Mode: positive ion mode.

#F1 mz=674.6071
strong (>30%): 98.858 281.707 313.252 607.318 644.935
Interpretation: Best ion formula, uncertain: C43H80NO4+.

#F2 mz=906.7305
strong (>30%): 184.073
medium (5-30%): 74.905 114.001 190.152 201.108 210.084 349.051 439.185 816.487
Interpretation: Probably PC O-46:5, C54H100NO7P, as [M+H]+.

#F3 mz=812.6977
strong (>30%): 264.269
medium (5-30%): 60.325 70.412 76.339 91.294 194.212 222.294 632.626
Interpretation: Probably HexCer 42:1;O2, C48H93NO8, as [M+H]+.
Assigned peaks: 264.269 C18H34N+ | 632.626 C46H80+•

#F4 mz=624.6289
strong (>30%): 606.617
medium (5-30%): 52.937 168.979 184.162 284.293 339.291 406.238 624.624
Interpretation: Likely formula C40H81NO3 ([M+H]+, ion C40H82NO3+). Class: Sphingolipids.
Assigned peaks: 284.293 C18H38NO+ | 606.617 C40H80NO2+ loss of H2O | 624.624 C40H82NO3+ precursor

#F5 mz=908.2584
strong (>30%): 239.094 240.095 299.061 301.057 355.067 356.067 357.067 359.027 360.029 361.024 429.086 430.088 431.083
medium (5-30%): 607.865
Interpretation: Likely siloxane background ion.

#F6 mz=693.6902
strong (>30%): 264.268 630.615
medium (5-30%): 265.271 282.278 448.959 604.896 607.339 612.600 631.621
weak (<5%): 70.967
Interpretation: A weak lead: Cer 44:2;O2, C44H85NO3, [M+NH4]+.
Assigned peaks: 264.268 C18H34N+ | 282.278 C18H36NO+ | 630.615 C42H80NO2+ loss of C2H9NO

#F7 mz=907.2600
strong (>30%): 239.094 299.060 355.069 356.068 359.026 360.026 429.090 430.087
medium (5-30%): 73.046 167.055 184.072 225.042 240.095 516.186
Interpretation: Likely siloxane background ion.

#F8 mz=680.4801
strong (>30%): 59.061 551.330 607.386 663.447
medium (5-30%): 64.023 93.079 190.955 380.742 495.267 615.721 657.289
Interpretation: Best ion formula, uncertain: C42H67NO4P+. A better scan would help confirm this.

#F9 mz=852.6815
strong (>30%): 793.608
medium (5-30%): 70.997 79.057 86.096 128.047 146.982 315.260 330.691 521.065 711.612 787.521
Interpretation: A weak lead: PC O-40:1, C48H96NO7P, [M+Na]+.
Assigned peaks: 86.096 C5H12N+ | 146.982 C2H5NaO4P+ | 793.608 C45H87NaO7P+ loss of C3H9N

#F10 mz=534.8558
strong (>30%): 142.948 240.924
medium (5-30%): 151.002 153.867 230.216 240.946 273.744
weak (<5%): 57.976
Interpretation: Reads as salt cluster ion (C4H4O12F6P2Na5+).

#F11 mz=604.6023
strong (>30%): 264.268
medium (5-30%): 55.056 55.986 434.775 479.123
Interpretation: Best ion formula, uncertain: C40H78NO2+.
Assigned peaks: 264.268 C18H34N+

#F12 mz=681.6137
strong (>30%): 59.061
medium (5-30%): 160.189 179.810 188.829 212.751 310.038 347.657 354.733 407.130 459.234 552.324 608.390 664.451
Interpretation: Composition C41H81N2O5+; not identified further. Another ion of the same compound would help confirm this. Much of the strong signal is not assigned to this ion.

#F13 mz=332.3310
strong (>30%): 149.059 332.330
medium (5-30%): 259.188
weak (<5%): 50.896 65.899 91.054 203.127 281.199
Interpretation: Best ion formula, uncertain: C23H42N+.

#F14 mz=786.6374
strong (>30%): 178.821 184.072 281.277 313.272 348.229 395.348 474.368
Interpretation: Best ion formula, uncertain: C45H89NO7P+. Class: Glycerophospholipids.
Assigned peaks: 184.072 C5H15NO4P+ | 313.272 C19H37O3+ | 348.229 C17H35NO4P+ | 474.368 C26H53NO4P+

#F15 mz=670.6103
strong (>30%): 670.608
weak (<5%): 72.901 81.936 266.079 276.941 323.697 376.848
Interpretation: Composition C42H81NNaO3+; not identified further. Another ion of the same compound would help confirm this.

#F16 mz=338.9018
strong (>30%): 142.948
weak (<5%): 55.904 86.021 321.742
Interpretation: Likely inorganic or metal-containing ion.

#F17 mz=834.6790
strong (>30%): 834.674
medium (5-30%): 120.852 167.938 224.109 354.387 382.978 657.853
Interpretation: Composition C48H93NNaO8+; not identified further. Another ion of the same compound would help confirm this.

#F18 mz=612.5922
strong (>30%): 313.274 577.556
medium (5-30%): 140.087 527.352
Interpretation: Likely formula C38H74O4 ([M+NH4]+, ion C38H78NO4+). Class: Glycerolipids.
Assigned peaks: 313.274 C19H37O3+ | 577.556 C38H73O3+ loss of H2O + NH3
Chance of each structure for C38H74O4 [M+NH4]+: Glycol distearate, CCCCCCCCCCCCCCCCCC(=O)OCCOC(=O)CCCCCCCCCCCCCCCCC: 0.11 | something else: 0.89

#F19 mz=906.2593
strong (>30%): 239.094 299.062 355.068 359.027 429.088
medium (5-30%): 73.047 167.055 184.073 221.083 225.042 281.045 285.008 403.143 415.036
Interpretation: Likely siloxane background ion.

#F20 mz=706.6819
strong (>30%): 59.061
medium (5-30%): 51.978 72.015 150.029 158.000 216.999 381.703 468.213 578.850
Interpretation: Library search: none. No confident formula.

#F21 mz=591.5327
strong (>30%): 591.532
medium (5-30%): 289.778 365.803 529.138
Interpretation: Composition C36H72NaO4+; not identified further. Another ion of the same compound would help confirm this.

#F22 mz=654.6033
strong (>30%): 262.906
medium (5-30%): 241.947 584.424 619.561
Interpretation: Best ion formula, uncertain: C40H80NO5+. Much of the strong signal is not assigned to this ion.

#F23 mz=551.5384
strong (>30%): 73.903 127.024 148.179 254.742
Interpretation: Best ion formula, uncertain: C36H71O3+. Another ion of the same compound would help confirm this. Much of the strong signal is not assigned to this ion.

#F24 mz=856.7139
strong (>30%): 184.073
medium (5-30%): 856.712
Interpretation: Probably PC O-42:2, C50H98NO7P, as [M+H]+.
Assigned peaks: 184.073 C5H15NO4P+ | 856.712 C50H99NO7P+ precursor

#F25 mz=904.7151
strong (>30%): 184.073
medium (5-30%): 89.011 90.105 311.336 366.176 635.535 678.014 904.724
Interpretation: Probably PC O-46:6, C54H98NO7P, as [M+H]+.
Assigned peaks: 184.073 C5H15NO4P+ | 635.535 C36H76O6P+

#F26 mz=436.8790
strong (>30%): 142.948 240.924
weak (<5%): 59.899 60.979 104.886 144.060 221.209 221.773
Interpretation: Likely inorganic or metal-containing ion.

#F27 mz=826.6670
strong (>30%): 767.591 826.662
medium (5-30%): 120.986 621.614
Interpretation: Probably PC O-38:0, C46H94NO7P, as [M+Na]+. Another ion of the same compound would help confirm this.
Assigned peaks: 621.614 C41H81O3+ | 767.591 C43H85NaO7P+ loss of C3H9N | 826.662 C46H94NNaO7P+ precursor

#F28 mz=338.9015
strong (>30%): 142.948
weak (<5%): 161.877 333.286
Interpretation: Likely inorganic or metal-containing ion.

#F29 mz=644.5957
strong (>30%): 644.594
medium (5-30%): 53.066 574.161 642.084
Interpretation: Composition C40H79NNaO3+; not identified further. Another ion of the same compound would help confirm this.

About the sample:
Sample origin: Homo sapiens
Acquired on: Thermo Q Exactive Orbitrap
Preparation in this study: Monophasic extraction of cell plates with butanol-methanol 1:1; reversed-phase Acquity CSH C18 (100 x 2.1 mm, 1.7 um) on Q Exactive Orbitrap, positive mode.
Sample: strain: CWR22res; genotype: THEM6 overexpression; extract: butanol-methanol 1:1; material: prostate cancer cells; chromatography: Reversed phase; Acquity CSH C18 (100 x 2.1mm, 1.7um)
Study: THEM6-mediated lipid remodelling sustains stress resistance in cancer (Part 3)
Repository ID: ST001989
